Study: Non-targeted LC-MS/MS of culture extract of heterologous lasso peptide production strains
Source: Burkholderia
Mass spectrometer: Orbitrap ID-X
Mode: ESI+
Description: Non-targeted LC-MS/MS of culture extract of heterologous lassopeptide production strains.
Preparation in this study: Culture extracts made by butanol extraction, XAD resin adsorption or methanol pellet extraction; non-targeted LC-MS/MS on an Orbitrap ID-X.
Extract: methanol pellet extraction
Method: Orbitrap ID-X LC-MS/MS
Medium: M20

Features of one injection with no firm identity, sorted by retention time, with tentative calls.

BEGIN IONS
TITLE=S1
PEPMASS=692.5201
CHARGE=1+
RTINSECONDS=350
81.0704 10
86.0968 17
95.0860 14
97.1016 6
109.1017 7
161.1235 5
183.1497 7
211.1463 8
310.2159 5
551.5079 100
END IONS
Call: Ion formula C37H75NO8P+; adduct and structure open.

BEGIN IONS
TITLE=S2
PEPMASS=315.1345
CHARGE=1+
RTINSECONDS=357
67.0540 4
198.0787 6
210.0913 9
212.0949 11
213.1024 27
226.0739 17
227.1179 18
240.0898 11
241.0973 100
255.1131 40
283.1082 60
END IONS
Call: C17H19N2O4+; most likely C17H18N2O4 as [M+H]+. No structure assigned.
Fragment ions: m/z 283.1082 C16H15N2O3+ (loss of CH4O); m/z 255.1131 C15H15N2O2+ (loss of C2H4O2); m/z 241.0973 C14H13N2O2+ (loss of C3H6O2); m/z 240.0898 C14H12N2O2+•; m/z 227.1179 C14H15N2O+ (loss of C3H4O3); m/z 226.0739 C13H10N2O2+•; m/z 213.1024 C13H13N2O+; m/z 212.0949 C13H12N2O+•; m/z 210.0913 C14H12NO+; m/z 67.0540 C5H7+

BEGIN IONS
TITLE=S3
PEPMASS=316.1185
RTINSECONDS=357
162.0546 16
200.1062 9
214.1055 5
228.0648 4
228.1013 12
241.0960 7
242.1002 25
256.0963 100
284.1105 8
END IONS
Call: Best ion formula, uncertain: C17H18NO5+.
Ranked candidates for C17H17NO5 [M+H]+: COC(=O)c1cc(C(=O)OC)cc(-n2c(C)cc(C=O)c2C)c1 (0.14); something else (0.86)
Fragment ions: m/z 256.0963 C15H14NO3+ (loss of C2H4O2); m/z 228.1013 C14H14NO2+ (loss of C3H4O3); m/z 228.0648 C13H10NO3+ (loss of C4H8O2); m/z 200.1062 C13H14NO+; m/z 162.0546 C9H8NO2+

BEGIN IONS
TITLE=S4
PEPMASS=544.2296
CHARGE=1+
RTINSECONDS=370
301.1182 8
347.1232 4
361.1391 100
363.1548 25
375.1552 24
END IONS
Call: Tentative formulas, best first: C27H34N3O9+ (score 0.30, explains 91%).

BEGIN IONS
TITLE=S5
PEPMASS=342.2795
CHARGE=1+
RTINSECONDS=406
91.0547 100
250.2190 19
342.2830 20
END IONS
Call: Best ion formula, uncertain: C23H36NO+.
Fragment ions: m/z 342.2830 C23H36NO+ precursor; m/z 91.0547 C7H7+

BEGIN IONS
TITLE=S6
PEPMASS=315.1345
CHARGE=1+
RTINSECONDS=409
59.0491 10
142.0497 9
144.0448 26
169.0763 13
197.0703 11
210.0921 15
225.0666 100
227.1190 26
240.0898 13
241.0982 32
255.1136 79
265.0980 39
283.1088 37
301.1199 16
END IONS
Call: [M+H]+ of C17H18N2O4, probably DMCM, CCc1c(C(=O)OC)ncc2[nH]c3cc(OC)c(OC)cc3c12.
Ranked candidates for C17H18N2O4 [M+H]+: DMCM, CCc1c(C(=O)OC)ncc2[nH]c3cc(OC)c(OC)cc3c12 (0.88); something else (0.12)
Fragment ions: m/z 283.1088 C16H15N2O3+ (loss of CH4O); m/z 265.0980 C16H13N2O2+ (loss of CH6O2); m/z 255.1136 C15H15N2O2+ (*c1ncc2[nH]c3cc(OC)c(OC)cc3c2c1CC); m/z 241.0982 C14H13N2O2+ (loss of C3H6O2); m/z 240.0898 C14H12N2O2+•; m/z 225.0666 C13H9N2O2+ (loss of C4H10O2); m/z 210.0921 C14H12NO+; m/z 197.0703 C12H9N2O+; m/z 169.0763 C11H9N2+; m/z 144.0448 C9H6NO+; m/z 142.0497 C6H8NO3+; m/z 59.0491 C3H7O+

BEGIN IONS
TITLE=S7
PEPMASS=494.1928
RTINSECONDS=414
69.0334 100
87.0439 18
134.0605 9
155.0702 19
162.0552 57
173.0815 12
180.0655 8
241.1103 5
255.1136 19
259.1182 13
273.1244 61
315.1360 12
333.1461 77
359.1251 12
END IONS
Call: Tentative formulas, best first: C26H28N3O7+ (score 0.28, explains 92%). Small ions: 155.0702 C8H11O3+, 87.0439 C4H7O2+, 69.0334 C4H5O+.

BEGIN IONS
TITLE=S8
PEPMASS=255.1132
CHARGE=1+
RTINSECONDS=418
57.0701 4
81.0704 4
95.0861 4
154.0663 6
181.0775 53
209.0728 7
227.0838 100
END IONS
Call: Ion formula C15H15N2O2+; adduct and structure open. This scan alone may not settle the call. Some main peaks are unassigned, so the spectrum may be mixed.

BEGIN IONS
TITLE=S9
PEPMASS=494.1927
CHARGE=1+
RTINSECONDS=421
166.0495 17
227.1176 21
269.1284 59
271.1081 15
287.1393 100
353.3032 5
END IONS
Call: Tentative formulas, best first: C26H28N3O7+ (score 0.45, explains 83%).

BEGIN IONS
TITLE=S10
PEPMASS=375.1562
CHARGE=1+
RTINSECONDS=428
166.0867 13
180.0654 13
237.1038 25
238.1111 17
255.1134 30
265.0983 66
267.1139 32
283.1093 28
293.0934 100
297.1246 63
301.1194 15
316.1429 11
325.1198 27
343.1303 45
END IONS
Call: Losses from the precursor: CH4O to 343.1303. Small ions: 166.0867 C9H12NO2+.

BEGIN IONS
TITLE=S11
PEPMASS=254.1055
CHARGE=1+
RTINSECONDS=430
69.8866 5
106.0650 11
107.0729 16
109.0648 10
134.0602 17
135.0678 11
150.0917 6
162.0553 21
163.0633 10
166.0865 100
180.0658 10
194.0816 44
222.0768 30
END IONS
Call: Small ions: 150.0917 C9H12NO+, 109.0648 C7H9O+, 106.0650 C7H8N+.

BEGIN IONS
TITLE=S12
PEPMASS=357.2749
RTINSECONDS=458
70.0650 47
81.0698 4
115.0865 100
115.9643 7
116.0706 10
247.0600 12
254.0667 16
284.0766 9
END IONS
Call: C19H37N2O4+; most likely C19H36N2O4 as [M+H]+. No structure assigned.
Fragment ions: m/z 116.0706 C5H10NO2+; m/z 115.0865 C5H11N2O+; m/z 81.0698 C6H9+; m/z 70.0650 C4H8N+

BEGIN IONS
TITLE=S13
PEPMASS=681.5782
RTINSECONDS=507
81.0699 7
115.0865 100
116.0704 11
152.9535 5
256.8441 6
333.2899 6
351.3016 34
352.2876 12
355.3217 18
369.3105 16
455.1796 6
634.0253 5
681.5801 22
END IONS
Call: [M+H]+ of C40H76N2O6; a weak lead is CCCCCCCCCCCCCC(CC(=O)NC(CCCN)C(=O)O)OC(=O)CC(O)CCCCCCCC1CC1CCCCCC or something close to it.
Ranked candidates for C40H76N2O6 [M+H]+: CCCCCCCCCCCCCC(CC(=O)NC(CCCN)C(=O)O)OC(=O)CC(O)CCCCCCCC1CC1CCCCCC (0.17); CCCCCCCCCCCCCC(CC(=O)NC(CCCN)C(=O)O)OC(=O)C(O)CCCCCCCCC1CC1CCCCCC (0.17); something else (0.66)
Fragment ions: m/z 681.5801 C40H77N2O6+ precursor; m/z 369.3105 C21H41N2O3+; m/z 355.3217 C22H43O3+; m/z 352.2876 C24H36N2+•; m/z 351.3016 C21H39N2O2+; m/z 333.2899 C21H37N2O+; m/z 116.0704 C5H10NO2+; m/z 115.0865 C5H11N2O+; m/z 81.0699 C6H9+

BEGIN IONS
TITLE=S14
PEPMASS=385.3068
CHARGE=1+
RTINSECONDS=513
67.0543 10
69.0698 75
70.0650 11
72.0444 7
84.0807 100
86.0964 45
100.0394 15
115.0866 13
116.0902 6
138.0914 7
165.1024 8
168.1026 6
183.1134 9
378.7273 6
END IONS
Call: Best ion formula, uncertain: C21H41N2O4+.
Fragment ions: m/z 183.1134 C9H15N2O2+; m/z 168.1026 C9H14NO2+; m/z 165.1024 C9H13N2O+; m/z 138.0914 C8H12NO+; m/z 115.0866 C5H11N2O+; m/z 100.0394 C4H6NO2+; m/z 86.0964 C5H12N+; m/z 84.0807 C5H10N+; m/z 72.0444 C3H6NO+; m/z 70.0650 C4H8N+; m/z 69.0698 C5H9+; m/z 67.0543 C5H7+

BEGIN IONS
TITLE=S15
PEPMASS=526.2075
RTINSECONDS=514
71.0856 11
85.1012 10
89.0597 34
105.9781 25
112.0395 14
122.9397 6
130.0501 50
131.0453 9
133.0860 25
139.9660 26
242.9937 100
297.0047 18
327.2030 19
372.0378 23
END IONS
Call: Small ions: 133.0860 C6H13O3+, 130.0501 C5H8NO3+, 112.0395 C5H6NO2+, 89.0597 C4H9O2+, 85.1012 C6H13+, 71.0856 C5H11+.

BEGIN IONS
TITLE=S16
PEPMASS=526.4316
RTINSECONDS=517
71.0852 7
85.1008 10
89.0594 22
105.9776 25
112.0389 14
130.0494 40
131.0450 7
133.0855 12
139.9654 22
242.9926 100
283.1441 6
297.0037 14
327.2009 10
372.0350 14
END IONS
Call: Best ion formula, uncertain: C27H60NO8+. This scan alone may not settle the call.

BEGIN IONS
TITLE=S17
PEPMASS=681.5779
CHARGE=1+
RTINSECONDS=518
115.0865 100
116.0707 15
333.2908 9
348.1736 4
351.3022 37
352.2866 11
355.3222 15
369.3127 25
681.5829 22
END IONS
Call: [M+H]+ of C40H76N2O6; a weak lead is CCCCCCCCCCCCCC(CC(=O)NC(CCCN)C(=O)O)OC(=O)CC(O)CCCCCCCC1CC1CCCCCC or something close to it.
Ranked candidates for C40H76N2O6 [M+H]+: CCCCCCCCCCCCCC(CC(=O)NC(CCCN)C(=O)O)OC(=O)CC(O)CCCCCCCC1CC1CCCCCC (0.17); CCCCCCCCCCCCCC(CC(=O)NC(CCCN)C(=O)O)OC(=O)C(O)CCCCCCCCC1CC1CCCCCC (0.17); something else (0.66)
Fragment ions: m/z 681.5829 C40H77N2O6+ precursor; m/z 369.3127 C21H41N2O3+; m/z 355.3222 C22H43O3+; m/z 352.2866 C24H36N2+•; m/z 333.2908 C21H37N2O+; m/z 116.0707 C5H10NO2+; m/z 115.0865 C5H11N2O+

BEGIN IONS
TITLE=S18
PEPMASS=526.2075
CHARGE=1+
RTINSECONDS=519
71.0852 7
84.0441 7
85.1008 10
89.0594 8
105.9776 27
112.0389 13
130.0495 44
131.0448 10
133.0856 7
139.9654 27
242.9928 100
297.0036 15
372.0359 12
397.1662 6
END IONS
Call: Small ions: 130.0495 C5H8NO3+, 112.0389 C5H6NO2+, 89.0594 C4H9O2+, 85.1008 C6H13+, 84.0441 C4H6NO+, 71.0852 C5H11+.

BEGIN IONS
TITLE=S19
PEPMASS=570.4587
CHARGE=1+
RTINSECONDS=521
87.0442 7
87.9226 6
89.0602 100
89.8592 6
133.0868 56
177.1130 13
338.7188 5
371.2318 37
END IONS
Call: Best ion formula, uncertain: C29H64NO9+. This spectrum alone may not be enough to confirm it.
Fragment ions: m/z 177.1130 C8H17O4+; m/z 133.0868 C6H13O3+; m/z 89.0602 C4H9O2+; m/z 87.0442 C4H7O2+

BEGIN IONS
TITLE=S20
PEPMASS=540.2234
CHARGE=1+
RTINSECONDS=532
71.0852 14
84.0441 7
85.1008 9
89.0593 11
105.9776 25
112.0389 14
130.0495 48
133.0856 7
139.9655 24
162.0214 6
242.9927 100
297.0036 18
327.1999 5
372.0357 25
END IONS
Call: Small ions: 130.0495 C5H8NO3+, 112.0389 C5H6NO2+, 89.0593 C4H9O2+, 85.1008 C6H13+, 84.0441 C4H6NO+, 71.0852 C5H11+.

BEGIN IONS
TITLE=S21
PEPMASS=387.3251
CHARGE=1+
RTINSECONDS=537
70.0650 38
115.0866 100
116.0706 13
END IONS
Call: Small ions: 116.0706 C5H10NO2+, 115.0866 C5H11N2O+, 70.0650 C4H8N+.

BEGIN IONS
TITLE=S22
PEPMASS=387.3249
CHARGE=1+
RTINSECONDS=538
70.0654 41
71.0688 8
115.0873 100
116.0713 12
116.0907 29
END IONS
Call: [M+H]+ of C21H42N2O4; a weak lead is 3-hydroxyhexadecanoyl ornithine, CCCCCCCCCCCCCC(O)CC(=O)NC(CCCN)C(=O)O or something close to it.
Ranked candidates for C21H42N2O4 [M+H]+: 3-hydroxyhexadecanoyl ornithine, CCCCCCCCCCCCCC(O)CC(=O)NC(CCCN)C(=O)O (0.54); something else (0.46)
Fragment ions: m/z 116.0713 C5H10NO2+; m/z 115.0873 C5H11N2O+; m/z 70.0654 C4H8N+

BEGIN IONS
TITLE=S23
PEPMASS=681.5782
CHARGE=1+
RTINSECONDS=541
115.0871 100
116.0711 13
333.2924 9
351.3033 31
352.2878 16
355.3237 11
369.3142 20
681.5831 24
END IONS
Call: [M+H]+ of C40H76N2O6; a weak lead is CCCCCCCCCCCCCC(CC(=O)NC(CCCN)C(=O)O)OC(=O)CC(O)CCCCCCCC1CC1CCCCCC or something close to it.
Ranked candidates for C40H76N2O6 [M+H]+: CCCCCCCCCCCCCC(CC(=O)NC(CCCN)C(=O)O)OC(=O)CC(O)CCCCCCCC1CC1CCCCCC (0.18); CCCCCCCCCCCCCC(CC(=O)NC(CCCN)C(=O)O)OC(=O)C(O)CCCCCCCCC1CC1CCCCCC (0.18); something else (0.64)
Fragment ions: m/z 681.5831 C40H77N2O6+ precursor; m/z 369.3142 C26H41O+; m/z 355.3237 C25H41N+•; m/z 352.2878 C24H36N2+•; m/z 351.3033 C26H39+; m/z 116.0711 C5H10NO2+; m/z 115.0871 C5H11N2O+

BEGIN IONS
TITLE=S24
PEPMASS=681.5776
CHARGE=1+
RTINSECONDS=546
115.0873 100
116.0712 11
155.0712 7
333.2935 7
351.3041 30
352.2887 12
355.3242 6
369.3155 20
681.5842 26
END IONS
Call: [M+H]+ of C40H76N2O6; a weak lead is CCCCCCCCCCCCCC(CC(=O)NC(CCCN)C(=O)O)OC(=O)CC(O)CCCCCCCC1CC1CCCCCC or something close to it.
Ranked candidates for C40H76N2O6 [M+H]+: CCCCCCCCCCCCCC(CC(=O)NC(CCCN)C(=O)O)OC(=O)CC(O)CCCCCCCC1CC1CCCCCC (0.26); CCCCCCCCCCCCCC(CC(=O)NC(CCCN)C(=O)O)OC(=O)C(O)CCCCCCCCC1CC1CCCCCC (0.22); something else (0.52)
Fragment ions: m/z 681.5842 C40H77N2O6+ precursor; m/z 369.3155 C26H41O+; m/z 352.2887 C24H36N2+•; m/z 351.3041 C26H39+; m/z 155.0712 C8H11O3+; m/z 116.0712 C5H10NO2+; m/z 115.0873 C5H11N2O+

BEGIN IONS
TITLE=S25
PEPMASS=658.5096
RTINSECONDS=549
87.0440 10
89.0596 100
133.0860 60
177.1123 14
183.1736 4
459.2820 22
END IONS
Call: C33H72NO11+; most likely C33H68O11 as [M+NH4]+. No structure assigned.
Ranked candidates for C33H68O11 [M+NH4]+: C13-Alcohol-10-ethoxylate, CCCCCCCCCCCCCOCCOCCOCCOCCOCCOCCOCCOCCOCCOCCO (0.23); CCCCCCCCCCCC(C)OCCOCCOCCOCCOCCOCCOCCOCCOCCOCCO (0.20); CC(C)CCCCCCCCCCOCCOCCOCCOCCOCCOCCOCCOCCOCCOCCO (0.05); something else (0.52)
Fragment ions: m/z 459.2820 C20H43O11+; m/z 183.1736 C12H23O+; m/z 177.1123 C8H17O4+; m/z 133.0860 C6H13O3+; m/z 89.0596 C4H9O2+; m/z 87.0440 C4H7O2+

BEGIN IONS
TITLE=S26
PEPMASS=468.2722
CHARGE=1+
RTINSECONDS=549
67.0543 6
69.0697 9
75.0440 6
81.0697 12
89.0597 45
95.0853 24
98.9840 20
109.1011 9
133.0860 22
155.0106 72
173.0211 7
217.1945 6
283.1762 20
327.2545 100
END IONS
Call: Ion formula C21H43NO8P+; adduct and structure open.
Fragment ions: m/z 217.1945 C16H25+; m/z 173.0211 C3H10O6P+; m/z 155.0106 C3H8O5P+; m/z 133.0860 C6H13O3+; m/z 109.1011 C8H13+; m/z 98.9840 H4O4P+; m/z 95.0853 C7H11+; m/z 89.0597 C4H9O2+; m/z 81.0697 C6H9+; m/z 75.0440 C3H7O2+; m/z 69.0697 C5H9+; m/z 67.0543 C5H7+

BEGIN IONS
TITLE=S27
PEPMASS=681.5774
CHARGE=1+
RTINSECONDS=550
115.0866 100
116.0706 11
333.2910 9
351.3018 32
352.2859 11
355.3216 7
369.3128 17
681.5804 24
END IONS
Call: [M+H]+ of C40H76N2O6; a weak lead is CCCCCCCCCCCCCC(CC(=O)NC(CCCN)C(=O)O)OC(=O)CC(O)CCCCCCCC1CC1CCCCCC or something close to it.
Ranked candidates for C40H76N2O6 [M+H]+: CCCCCCCCCCCCCC(CC(=O)NC(CCCN)C(=O)O)OC(=O)CC(O)CCCCCCCC1CC1CCCCCC (0.18); CCCCCCCCCCCCCC(CC(=O)NC(CCCN)C(=O)O)OC(=O)C(O)CCCCCCCCC1CC1CCCCCC (0.18); something else (0.64)
Fragment ions: m/z 681.5804 C40H77N2O6+ precursor; m/z 369.3128 C21H41N2O3+; m/z 355.3216 C22H43O3+; m/z 352.2859 C21H38NO3+; m/z 351.3018 C21H39N2O2+; m/z 333.2910 C21H37N2O+; m/z 116.0706 C5H10NO2+; m/z 115.0866 C5H11N2O+

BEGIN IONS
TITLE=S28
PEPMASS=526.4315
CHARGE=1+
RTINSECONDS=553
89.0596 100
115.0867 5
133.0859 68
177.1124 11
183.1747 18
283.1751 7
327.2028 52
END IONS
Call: C27H60NO8+; most likely C27H56O8 as [M+NH4]+. No structure assigned.
Ranked candidates for C27H56O8 [M+NH4]+: CCCCCCCCCCCCCOCCOCCOCCOCCOCCOCCOCCO (0.18); CCCCCCCCCCCC(C)OCCOCCOCCOCCOCCOCCOCCO (in silico) (0.06); something else (0.76)
Fragment ions: m/z 283.1751 C12H27O7+; m/z 183.1747 C12H23O+

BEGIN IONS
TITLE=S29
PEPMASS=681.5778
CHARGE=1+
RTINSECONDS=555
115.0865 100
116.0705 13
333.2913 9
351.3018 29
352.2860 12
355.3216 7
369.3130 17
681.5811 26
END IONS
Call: [M+H]+ of C40H76N2O6; a weak lead is CCCCCCCCCCCCCC(CC(=O)NC(CCCN)C(=O)O)OC(=O)CC(O)CCCCCCCC1CC1CCCCCC or something close to it.
Ranked candidates for C40H76N2O6 [M+H]+: CCCCCCCCCCCCCC(CC(=O)NC(CCCN)C(=O)O)OC(=O)CC(O)CCCCCCCC1CC1CCCCCC (0.18); CCCCCCCCCCCCCC(CC(=O)NC(CCCN)C(=O)O)OC(=O)C(O)CCCCCCCCC1CC1CCCCCC (0.18); something else (0.64)
Fragment ions: m/z 681.5811 C40H77N2O6+ precursor; m/z 355.3216 C22H43O3+; m/z 352.2860 C21H38NO3+; m/z 351.3018 C21H39N2O2+; m/z 333.2913 C21H37N2O+; m/z 116.0705 C5H10NO2+; m/z 115.0865 C5H11N2O+
